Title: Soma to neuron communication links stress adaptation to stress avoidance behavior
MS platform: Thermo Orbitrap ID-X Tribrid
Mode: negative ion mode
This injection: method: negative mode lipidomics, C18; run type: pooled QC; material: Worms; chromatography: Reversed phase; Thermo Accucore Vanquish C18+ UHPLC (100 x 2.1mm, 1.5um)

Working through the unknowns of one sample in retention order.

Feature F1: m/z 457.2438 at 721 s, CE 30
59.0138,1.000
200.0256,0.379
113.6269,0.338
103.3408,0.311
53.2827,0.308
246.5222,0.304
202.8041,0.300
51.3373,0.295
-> Best ion formula, uncertain: C23H37O9-. This scan alone may not settle the call. Much of the strong signal is not assigned to this ion. The spectrum may be mixed.

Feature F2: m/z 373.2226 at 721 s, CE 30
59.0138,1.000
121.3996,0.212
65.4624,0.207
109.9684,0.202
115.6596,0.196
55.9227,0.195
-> Best ion formula, uncertain: C19H33O7-. Much of the strong signal is not assigned to this ion. The spectrum may be mixed.

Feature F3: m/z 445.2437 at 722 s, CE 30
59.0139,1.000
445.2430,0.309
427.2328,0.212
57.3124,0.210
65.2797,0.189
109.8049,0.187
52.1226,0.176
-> Best ion formula, uncertain: C22H37O9-. This scan alone may not settle the call. Confidence 0.74. The spectrum may be mixed.
Assigned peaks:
  445.2430 = C22H37O9- precursor
  427.2328 = C22H35O8- (H2O lost)
  59.0139 = C2H3O2-

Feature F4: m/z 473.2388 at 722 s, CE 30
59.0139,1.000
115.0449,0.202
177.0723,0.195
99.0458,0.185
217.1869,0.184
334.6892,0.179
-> Best ion formula, uncertain: C23H37O10-. This scan alone may not settle the call. Confidence 0.71. The spectrum may be mixed.
Assigned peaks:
  99.0458 = C5H7O2-
  59.0139 = C2H3O2-

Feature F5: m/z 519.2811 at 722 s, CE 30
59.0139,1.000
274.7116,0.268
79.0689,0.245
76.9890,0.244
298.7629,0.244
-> Best ion formula, uncertain: C25H43O11-. This scan alone may not settle the call. Confidence 0.74.
Assigned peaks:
  76.9890 = CHO4-
  59.0139 = C2H3O2-

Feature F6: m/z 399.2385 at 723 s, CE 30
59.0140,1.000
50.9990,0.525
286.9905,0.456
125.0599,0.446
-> Best ion formula, uncertain: C21H35O7-. Confidence 0.90. The spectrum may be mixed.
Assigned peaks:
  125.0599 = C7H9O2-
  59.0140 = C2H3O2-

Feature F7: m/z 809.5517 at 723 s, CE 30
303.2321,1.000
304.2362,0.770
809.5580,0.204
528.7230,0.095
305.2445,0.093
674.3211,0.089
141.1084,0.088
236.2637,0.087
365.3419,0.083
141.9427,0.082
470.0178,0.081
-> C45H79NO9P-; most likely C45H80NO9P as [M-H]-. No structure assigned. Class: Glycerophospholipids. The selected precursor is its M+1 isotope peak. Confidence 0.74.

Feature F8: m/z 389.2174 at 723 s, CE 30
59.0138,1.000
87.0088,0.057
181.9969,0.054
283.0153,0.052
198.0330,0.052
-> Ion formula C19H33O8-; adduct and structure open. This scan alone may not settle the call. Confidence 0.93. The spectrum may be mixed.
Assigned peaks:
  87.0088 = C3H3O3-
  59.0138 = C2H3O2-

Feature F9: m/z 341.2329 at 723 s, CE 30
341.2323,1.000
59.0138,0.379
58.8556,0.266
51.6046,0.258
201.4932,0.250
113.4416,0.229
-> Ion formula C19H33O5-; adduct and structure open. This scan alone may not settle the call. The spectrum may be mixed.

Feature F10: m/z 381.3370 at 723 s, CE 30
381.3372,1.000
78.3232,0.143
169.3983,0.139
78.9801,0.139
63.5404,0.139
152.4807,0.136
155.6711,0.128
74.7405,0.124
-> Best ion formula, uncertain: C24H45O3-. This scan alone may not settle the call. The spectrum may be mixed.

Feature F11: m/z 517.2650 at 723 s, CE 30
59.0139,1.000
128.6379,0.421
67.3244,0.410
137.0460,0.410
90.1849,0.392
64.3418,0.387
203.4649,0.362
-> Best ion formula, uncertain: C25H41O11-. Another ion of the same compound would help confirm this. Much of the strong signal is not assigned to this ion. The spectrum may be mixed.

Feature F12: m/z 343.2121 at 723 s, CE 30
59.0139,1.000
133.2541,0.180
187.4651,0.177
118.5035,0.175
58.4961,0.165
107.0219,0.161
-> Ion formula C18H31O6-; adduct and structure open. This scan alone may not settle the call. Confidence 0.97. The spectrum may be mixed.
Assigned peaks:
  59.0139 = C2H3O2-

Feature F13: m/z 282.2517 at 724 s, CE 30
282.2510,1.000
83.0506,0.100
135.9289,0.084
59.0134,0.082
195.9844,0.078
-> Best ion formula, uncertain: C18H33O2-. The selected precursor is its M+1 isotope peak. Confidence 0.88.

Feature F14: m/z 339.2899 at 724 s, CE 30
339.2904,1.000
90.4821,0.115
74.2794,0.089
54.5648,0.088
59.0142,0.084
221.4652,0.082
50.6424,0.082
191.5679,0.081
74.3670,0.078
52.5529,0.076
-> Best ion formula, uncertain: C21H39O3-. This scan alone may not settle the call. The spectrum may be mixed.

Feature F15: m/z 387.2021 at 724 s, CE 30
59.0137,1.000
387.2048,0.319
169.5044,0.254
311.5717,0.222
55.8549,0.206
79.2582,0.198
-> Ion formula C19H31O8-; adduct and structure open. This scan alone may not settle the call. Confidence 0.96. The spectrum may be mixed.
Assigned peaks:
  387.2048 = C19H31O8- precursor
  59.0137 = C2H3O2-

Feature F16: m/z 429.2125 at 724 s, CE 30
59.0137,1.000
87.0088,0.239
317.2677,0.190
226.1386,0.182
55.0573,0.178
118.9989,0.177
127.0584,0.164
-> Best ion formula, uncertain: C21H33O9-. This scan alone may not settle the call. Confidence 0.83. The spectrum may be mixed.
Assigned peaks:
  118.9989 = C3H3O5-
  87.0088 = C3H3O3-
  59.0137 = C2H3O2-
